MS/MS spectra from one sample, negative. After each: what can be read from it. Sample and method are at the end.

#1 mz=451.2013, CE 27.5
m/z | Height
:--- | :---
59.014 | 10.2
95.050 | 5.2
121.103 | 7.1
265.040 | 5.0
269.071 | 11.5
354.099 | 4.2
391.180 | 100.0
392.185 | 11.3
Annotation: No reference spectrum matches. No confident formula. Losses from the precursor: C2H4O2 to 391.180. Low-mass fragments fit 121.103 C9H13-, 95.050 C6H7O-, 59.014 C2H3O2-.

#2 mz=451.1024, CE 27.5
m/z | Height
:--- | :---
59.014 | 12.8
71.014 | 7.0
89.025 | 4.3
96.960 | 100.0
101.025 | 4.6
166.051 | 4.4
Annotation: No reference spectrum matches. No confident formula. Low-mass fragments fit 71.014 C3H3O2-, 59.014 C2H3O2-.

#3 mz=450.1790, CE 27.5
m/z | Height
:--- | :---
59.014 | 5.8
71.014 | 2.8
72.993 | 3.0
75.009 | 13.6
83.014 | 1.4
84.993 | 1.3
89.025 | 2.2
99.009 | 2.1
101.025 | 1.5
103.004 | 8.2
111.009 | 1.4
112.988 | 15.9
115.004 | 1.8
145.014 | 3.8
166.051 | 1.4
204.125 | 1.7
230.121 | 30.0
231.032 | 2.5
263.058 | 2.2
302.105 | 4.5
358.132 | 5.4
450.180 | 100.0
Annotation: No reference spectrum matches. No confident formula. Low-mass fragments fit 145.014 C5H5O5-, 115.004 C4H3O4-, 103.004 C3H3O4-, 99.009 C4H3O3-, 89.025 C3H5O3-, 75.009 C2H3O3-, 72.993 C2HO3-, 71.014 C3H3O2-, 59.014 C2H3O2-.

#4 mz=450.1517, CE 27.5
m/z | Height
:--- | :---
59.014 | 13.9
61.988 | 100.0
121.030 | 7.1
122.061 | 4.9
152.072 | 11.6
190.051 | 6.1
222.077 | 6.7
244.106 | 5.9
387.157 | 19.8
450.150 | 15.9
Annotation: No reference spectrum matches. Formula candidates: C20H24N3O9- (score 0.56, explains 85%). If C20H24N3O9-: fragment formulas: 222.077 C11H12NO4-, 190.051 C10H8NO3-, 152.072 C8H10NO2-, 122.061 C7H8NO-, 121.030 C7H5O2-, 59.014 C2H3O2-.

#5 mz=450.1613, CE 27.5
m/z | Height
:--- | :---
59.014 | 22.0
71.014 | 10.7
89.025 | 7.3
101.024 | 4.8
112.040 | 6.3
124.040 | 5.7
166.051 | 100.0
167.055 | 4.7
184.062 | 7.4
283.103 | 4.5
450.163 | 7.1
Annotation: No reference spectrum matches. Formula candidates: C18H28NO12- (score 0.84, explains 93%). If C18H28NO12-: main product ions: 283.103 C10H19O9-, 184.062 C8H10NO4-, 166.051 C8H8NO3-, 124.040 C6H6NO2-, 112.040 C5H6NO2-, 101.024 C4H5O3-, 89.025 C3H5O3-, 71.014 C3H3O2-, 59.014 C2H3O2-.

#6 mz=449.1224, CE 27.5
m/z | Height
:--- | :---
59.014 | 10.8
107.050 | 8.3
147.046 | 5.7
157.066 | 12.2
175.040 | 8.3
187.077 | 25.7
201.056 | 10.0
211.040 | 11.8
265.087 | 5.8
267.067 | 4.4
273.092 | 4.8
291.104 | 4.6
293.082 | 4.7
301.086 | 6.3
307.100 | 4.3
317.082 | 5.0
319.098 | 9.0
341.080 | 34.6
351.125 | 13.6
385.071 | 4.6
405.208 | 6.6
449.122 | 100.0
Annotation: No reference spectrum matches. No confident formula. Low-mass fragments fit 107.050 C7H7O-, 59.014 C2H3O2-.

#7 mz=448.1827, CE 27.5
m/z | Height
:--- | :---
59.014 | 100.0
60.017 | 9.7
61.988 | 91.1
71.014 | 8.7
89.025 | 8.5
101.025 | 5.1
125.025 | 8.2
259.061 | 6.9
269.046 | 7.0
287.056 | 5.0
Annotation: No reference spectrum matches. No confident formula. Low-mass fragments fit 125.025 C6H5O3-, 101.025 C4H5O3-, 89.025 C3H5O3-, 71.014 C3H3O2-, 59.014 C2H3O2-.

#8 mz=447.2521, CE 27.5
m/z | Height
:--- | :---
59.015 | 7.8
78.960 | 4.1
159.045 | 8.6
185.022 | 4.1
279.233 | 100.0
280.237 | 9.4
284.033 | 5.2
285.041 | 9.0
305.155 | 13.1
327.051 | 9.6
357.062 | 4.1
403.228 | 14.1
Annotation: [M-H]- of C22H41O7P; probably CCCCCC=CCC=CCCCCCCCC(=O)OCC(O)COP(=O)(O)OC or a near isomer.
Fragment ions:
59.015 C2H3O2-
159.045 C10H7O2-
185.022 C4H10O6P-
279.233 C18H31O2-
Candidates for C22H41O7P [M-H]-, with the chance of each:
CCCCCC=CCC=CCCCCCCCC(=O)OCC(O)COP(=O)(O)OC (0.71)
none of these (0.29)

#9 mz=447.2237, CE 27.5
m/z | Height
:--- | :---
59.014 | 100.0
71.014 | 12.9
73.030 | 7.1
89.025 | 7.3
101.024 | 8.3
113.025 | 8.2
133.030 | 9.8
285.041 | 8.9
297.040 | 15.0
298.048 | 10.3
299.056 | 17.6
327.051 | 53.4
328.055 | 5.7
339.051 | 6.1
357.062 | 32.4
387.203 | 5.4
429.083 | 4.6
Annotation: Ion formula C21H35O10-; adduct and structure open.

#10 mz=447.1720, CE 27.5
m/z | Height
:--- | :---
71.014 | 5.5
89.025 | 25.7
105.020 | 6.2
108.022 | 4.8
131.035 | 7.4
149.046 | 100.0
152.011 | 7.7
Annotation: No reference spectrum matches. No confident formula. Low-mass fragments fit 149.046 C5H9O5-, 131.035 C5H7O4-, 105.020 C3H5O4-, 89.025 C3H5O3-, 71.014 C3H3O2-.

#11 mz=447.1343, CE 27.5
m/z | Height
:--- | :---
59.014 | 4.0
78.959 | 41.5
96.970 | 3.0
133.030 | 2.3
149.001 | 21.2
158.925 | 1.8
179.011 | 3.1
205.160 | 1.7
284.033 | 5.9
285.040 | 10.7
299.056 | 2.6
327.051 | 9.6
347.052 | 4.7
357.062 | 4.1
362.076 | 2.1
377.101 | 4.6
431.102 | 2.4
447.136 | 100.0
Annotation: Tentative composition C19H29O8P2-.
Fragment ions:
59.014 C2H3O2-
78.959 O3P-
96.970 H2O4P-
133.030 C8H5O2-
149.001 C4H6O4P-
179.011 C5H8O5P-
205.160 C14H21O-
431.102 C18H25O8P2-
447.136 C19H29O8P2- (precursor)
Candidates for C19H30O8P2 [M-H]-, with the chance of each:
CC(C)(C)c1ccc(OP2(=O)OCC3(COP(=O)(O)OC3)CO2)c(C(C)(C)C)c1 (0.47)
none of these (0.53)

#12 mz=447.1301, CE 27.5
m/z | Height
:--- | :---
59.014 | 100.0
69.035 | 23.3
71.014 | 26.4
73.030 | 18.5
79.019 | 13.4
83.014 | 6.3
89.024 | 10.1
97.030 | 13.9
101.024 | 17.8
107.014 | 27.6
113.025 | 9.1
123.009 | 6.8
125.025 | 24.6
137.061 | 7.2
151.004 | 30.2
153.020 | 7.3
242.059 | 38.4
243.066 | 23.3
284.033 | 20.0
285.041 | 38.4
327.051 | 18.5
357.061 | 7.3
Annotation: [M-H]- of C22H24O10; a weak lead is CC(=O)OC1C(Oc2ccc(O)cc2C(=O)OCc2ccccc2)OC(CO)C(O)C1O or something close to it.
Fragment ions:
59.014 C2H3O2-
69.035 C4H5O-
71.014 C3H3O2-
73.030 C3H5O2-
79.019 C5H3O-
83.014 C4H3O2-
89.024 C3H5O3-
97.030 C5H5O2-
101.024 C4H5O3-
113.025 C5H5O3-
125.025 C6H5O3-
137.061 C8H9O2-
153.020 C7H5O4-
242.059 C14H10O4-•
243.066 C14H11O4-
284.033 C15H8O6-•
285.041 C15H9O6-
327.051 C17H11O7-
357.061 C18H13O8-

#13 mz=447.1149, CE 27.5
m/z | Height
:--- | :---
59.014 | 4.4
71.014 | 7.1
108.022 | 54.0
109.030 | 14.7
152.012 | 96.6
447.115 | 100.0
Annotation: [M-H]- of C18H24O13; a weak lead is O=C(O)c1cc(OC2OC(CO)C(O)C(O)C2OC2OCC(O)(CO)C2O)ccc1O or something close to it.
Fragment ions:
59.014 C2H3O2-
71.014 C3H3O2-
108.022 C6H4O2-•
109.030 C6H5O2-
152.012 C7H4O4-•
447.115 C18H23O13- (precursor)
Candidates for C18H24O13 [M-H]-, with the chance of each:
O=C(O)c1cc(OC2OC(CO)C(O)C(O)C2OC2OCC(O)(CO)C2O)ccc1O (0.64)
none of these (0.36)

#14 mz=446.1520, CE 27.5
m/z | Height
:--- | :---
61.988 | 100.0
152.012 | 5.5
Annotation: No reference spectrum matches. Formula candidates: C15H28NO14- (score 0.85, explains 100%).

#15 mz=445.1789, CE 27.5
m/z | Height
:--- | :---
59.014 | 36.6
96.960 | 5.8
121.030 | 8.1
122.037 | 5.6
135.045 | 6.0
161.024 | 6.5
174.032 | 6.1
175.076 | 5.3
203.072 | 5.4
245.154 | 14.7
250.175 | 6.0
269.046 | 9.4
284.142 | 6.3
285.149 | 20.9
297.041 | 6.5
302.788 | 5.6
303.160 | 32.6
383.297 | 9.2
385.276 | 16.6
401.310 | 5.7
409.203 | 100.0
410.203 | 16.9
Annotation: Tentative composition C25H30ClO5-.
Fragment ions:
59.014 C2H3O2-
121.030 C7H5O2-
135.045 C8H7O2-
161.024 C9H5O3-
175.076 C11H11O2-
203.072 C12H11O3-
245.154 C16H21O2-
269.046 C15H9O5-
285.149 C18H21O3-
303.160 C18H23O4-
409.203 C25H29O5-

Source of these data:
Source given for the study: Amorpha fruticosa
Acquired on: Q Exactive
Data set: Reference metabolome of Amorpha fruticosa, several tissues, redundant spectra removed
